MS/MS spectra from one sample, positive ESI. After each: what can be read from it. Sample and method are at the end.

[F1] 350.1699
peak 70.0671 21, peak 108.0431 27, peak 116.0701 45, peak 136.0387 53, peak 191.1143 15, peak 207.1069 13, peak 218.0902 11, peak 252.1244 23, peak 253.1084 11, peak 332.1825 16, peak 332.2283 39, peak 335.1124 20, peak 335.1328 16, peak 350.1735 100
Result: By mass alone: 116.0701 C5H10NO2+. tR 738 s.

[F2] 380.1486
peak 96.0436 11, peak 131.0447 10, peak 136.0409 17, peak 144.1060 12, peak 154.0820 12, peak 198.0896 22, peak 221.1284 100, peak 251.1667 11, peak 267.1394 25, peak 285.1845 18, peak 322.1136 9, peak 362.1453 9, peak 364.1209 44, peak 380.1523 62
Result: Ion formula probably C22H22NO5+. tR 738 s.

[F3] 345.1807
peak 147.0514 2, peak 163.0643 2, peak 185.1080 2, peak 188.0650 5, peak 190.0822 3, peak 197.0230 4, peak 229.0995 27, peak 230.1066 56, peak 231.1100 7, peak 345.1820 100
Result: Likely formula C19H24N2O4 ([M+H]+, ion C19H25N2O4+). Estimated probability 0.78. tR 738 s.
Peaks: 345.1820 C19H25N2O4+ precursor; 230.1066 C13H14N2O2+•

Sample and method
Source given for the study: vinegar
Instrument: Agilent 5977B,  TripleTOF5600
Sample: material: commercial vinegar
Dataset: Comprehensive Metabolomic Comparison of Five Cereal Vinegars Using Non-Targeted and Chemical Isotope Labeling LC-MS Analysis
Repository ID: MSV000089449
